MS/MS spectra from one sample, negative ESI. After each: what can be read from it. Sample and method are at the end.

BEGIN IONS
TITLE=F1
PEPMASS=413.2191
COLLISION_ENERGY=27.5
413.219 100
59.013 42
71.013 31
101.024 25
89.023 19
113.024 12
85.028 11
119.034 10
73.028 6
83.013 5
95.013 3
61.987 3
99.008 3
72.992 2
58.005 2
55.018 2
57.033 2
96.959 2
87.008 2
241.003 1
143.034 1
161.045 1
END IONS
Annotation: Ranked ion formulas (unconfirmed): C22H29N4O4-, score 0.28. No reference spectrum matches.

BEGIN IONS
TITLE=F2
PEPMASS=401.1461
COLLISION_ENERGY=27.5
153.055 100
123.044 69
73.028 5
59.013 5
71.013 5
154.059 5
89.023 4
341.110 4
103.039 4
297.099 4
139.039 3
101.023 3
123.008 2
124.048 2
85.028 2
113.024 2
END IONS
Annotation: Ranked ion formulas (unconfirmed): C20H22FN4O2S-, score 0.90. If right, neutral C20H23FN4O2S, [M-H]-. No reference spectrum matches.

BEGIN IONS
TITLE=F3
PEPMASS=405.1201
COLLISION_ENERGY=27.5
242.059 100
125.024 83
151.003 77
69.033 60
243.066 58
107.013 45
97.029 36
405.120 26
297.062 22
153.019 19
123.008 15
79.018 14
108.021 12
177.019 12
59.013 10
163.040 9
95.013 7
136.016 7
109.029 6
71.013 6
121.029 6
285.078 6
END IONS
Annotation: Ranked ion formulas (unconfirmed): C21H17N4O5-, score 0.08. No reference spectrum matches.

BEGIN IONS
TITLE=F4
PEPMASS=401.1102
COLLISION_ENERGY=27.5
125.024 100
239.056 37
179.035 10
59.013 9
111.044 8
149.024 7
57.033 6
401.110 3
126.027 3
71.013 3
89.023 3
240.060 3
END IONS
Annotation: Ranked ion formulas (unconfirmed): C18H17N4O7-, score 0.23. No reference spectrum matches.

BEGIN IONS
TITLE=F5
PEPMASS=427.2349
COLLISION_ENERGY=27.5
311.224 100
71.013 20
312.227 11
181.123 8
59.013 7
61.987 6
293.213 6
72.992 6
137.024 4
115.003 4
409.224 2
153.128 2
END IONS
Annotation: Ranked ion formulas (unconfirmed): C23H31N4O4-, score 0.51. If right, neutral C23H32N4O4, [M-H]-. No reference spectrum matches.

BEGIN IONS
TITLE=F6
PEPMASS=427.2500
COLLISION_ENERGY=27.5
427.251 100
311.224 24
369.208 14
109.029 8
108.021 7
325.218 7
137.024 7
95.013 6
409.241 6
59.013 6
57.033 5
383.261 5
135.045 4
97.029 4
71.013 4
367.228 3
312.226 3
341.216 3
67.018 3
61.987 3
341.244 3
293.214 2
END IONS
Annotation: Precursor loses H2O to 409.241, CO2 to 383.261, C2H4O2 to 367.228. Ion formula probably C26H35O5-.

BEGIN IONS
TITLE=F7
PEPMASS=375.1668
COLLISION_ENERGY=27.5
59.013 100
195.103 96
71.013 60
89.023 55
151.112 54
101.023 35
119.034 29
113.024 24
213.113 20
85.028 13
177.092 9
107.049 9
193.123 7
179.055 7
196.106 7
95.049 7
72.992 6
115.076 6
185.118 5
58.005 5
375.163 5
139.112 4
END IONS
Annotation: Precursor loses C6H10O5 to 213.113, C6H12O6 to 195.103. Formula: undetermined. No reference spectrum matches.

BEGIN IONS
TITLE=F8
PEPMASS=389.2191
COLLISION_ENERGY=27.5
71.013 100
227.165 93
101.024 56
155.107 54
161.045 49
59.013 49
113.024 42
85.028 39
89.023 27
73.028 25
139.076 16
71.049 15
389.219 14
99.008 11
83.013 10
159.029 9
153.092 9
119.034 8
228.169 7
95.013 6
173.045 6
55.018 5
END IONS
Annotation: Precursor loses C6H10O5 to 227.165. Ranked ion formulas (unconfirmed): C20H29N4O4-, score 0.20. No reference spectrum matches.

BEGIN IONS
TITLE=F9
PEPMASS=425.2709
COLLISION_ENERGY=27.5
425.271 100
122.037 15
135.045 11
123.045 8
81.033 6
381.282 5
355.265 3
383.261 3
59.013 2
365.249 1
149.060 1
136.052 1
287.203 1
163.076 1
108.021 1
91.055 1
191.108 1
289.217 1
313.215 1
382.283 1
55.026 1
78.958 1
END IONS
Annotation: Precursor loses C2H2O to 383.261, CO2 to 381.282. The ion is C27H37O4-.

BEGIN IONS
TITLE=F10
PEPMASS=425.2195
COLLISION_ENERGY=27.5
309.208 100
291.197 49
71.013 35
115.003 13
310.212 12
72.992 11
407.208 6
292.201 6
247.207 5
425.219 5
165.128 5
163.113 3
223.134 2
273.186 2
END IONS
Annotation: Likely formula C22H34O8 ([M-H]-, ion C22H33O8-).

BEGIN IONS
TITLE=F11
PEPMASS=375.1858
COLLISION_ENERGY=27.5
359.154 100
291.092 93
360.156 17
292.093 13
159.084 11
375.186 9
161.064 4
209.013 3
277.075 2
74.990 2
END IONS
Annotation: Ranked ion formulas (unconfirmed): C19H27N4O2S-, score 0.10. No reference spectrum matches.

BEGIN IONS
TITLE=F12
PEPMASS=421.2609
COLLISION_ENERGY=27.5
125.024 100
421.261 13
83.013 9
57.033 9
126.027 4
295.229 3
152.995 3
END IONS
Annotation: Ranked ion formulas (unconfirmed): C25H33N4O2-, score 0.44. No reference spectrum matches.

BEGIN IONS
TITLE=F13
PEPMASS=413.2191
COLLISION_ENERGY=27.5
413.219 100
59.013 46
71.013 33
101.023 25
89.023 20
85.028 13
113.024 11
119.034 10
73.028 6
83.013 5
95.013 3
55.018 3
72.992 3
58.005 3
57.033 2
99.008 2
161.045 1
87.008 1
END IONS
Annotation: Ranked ion formulas (unconfirmed): C22H29N4O4-, score 0.15. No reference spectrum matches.

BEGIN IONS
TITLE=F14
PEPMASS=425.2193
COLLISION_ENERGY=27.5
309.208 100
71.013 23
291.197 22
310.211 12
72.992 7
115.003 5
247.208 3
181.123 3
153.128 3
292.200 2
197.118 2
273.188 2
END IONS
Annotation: Likely formula C22H34O8 ([M-H]-, ion C22H33O8-).

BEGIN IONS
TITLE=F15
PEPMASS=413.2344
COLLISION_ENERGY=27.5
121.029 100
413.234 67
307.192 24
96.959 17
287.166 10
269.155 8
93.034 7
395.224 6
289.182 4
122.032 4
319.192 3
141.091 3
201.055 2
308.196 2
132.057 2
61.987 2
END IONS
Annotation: Formula: undetermined. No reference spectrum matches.

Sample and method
Organism listed for the study: Macadamia ternifolia
Instrument: Q Exactive
Title: Reference metabolome of Macadamia ternifolia, several tissues, redundant spectra removed
